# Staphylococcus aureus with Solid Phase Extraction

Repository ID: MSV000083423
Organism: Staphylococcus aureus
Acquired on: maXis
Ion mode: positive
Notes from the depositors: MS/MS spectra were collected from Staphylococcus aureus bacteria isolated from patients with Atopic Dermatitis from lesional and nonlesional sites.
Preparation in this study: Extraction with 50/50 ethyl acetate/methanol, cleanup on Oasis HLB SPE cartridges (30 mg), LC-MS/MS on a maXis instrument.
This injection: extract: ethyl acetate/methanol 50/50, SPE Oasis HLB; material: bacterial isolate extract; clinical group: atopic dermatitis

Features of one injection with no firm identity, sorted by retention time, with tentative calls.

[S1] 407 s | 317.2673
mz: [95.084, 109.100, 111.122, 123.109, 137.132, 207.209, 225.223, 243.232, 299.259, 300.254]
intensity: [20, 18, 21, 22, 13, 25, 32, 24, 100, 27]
ann: ["C7H11+", "C8H13+", null, null, "C10H17+ loss of C8H20O4", "C15H27+ loss of C3H10O4", null, "C15H31O2+ loss of C3H6O2", "C18H35O3+ loss of H2O", null]
Identity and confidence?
A weak lead: MG 15:0, C18H36O4, [M+H]+. A better scan would help confirm this.

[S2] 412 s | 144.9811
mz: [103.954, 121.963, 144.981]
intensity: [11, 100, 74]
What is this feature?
Tentative composition C5H2N2NaS+. A better scan would help confirm this. Much of the strong signal is not assigned to this ion.

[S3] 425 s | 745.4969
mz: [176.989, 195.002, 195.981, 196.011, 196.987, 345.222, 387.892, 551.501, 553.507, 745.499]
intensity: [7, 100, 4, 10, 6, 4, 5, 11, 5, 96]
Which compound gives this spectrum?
Ion C38H75NaO10P+, likely [M+Na]+ of C38H75O10P; structure open. Likely class: Glycerophospholipids.

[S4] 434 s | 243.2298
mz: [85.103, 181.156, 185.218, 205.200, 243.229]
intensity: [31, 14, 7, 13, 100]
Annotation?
The ion is C15H31O2+. A better scan would help confirm this.

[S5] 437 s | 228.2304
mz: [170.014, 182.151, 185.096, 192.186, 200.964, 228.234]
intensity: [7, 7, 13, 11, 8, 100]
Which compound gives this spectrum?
Tentative composition C14H30NO+. A better scan would help confirm this.

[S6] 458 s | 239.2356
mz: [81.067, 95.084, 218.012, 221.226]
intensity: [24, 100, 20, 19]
ann: [null, "C7H11+ loss of C9H20O", null, "C16H29+ loss of H2O"]
Best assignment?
A weak lead: FOH 16:2, C16H30O, [M+H]+.

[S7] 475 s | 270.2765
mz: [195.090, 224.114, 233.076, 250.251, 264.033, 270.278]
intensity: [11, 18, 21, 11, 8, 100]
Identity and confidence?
Tentative composition C17H36NO+. A better scan would help confirm this.

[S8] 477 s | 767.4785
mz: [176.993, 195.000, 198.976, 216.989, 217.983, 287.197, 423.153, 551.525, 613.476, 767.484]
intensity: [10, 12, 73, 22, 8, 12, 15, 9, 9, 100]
ann: [null, null, "C5H5NaO5P+", null, null, null, "C19H29NaO7P+", null, null, "C40H73NaO10P+ precursor"]
What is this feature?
Tentative composition C40H73NaO10P+.

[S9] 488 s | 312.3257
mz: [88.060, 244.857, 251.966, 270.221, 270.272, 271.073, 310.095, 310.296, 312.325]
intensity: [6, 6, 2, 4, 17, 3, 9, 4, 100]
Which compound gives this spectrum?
Tentative composition C20H42NO+. A better scan would help confirm this.

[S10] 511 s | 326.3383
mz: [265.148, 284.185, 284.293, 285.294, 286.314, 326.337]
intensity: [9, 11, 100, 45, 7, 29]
ann: [null, null, "C18H38NO+ loss of C3H6", null, null, null]
Best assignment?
Ion C21H44NO+, likely [M+H]+ of C21H43NO; structure open. Likely class: Fatty Acyls. A better scan would help confirm this.
Candidates for C21H43NO [M+H]+, with the chance of each: N-propan-2-yloctadecanamide, CCCCCCCCCCCCCCCCCC(=O)NC(C)C: 0.27 | 16-methyl-N-propan-2-ylheptadecanamide, CC(C)CCCCCCCCCCCCCCC(=O)NC(C)C: 0.03 | not listed: 0.70

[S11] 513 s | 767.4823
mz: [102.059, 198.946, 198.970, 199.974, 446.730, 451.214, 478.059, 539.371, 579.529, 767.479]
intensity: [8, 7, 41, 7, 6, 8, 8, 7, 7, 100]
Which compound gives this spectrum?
Tentative composition C40H73NaO10P+.

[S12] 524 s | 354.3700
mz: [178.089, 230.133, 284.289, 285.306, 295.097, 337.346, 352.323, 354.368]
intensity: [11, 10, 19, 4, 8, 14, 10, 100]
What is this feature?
Tentative composition C23H48NO+. A better scan would help confirm this.

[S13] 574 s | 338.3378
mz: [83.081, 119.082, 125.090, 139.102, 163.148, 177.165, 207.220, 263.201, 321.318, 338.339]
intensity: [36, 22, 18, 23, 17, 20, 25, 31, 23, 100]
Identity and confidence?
The ion is C22H44NO+. A better scan would help confirm this.
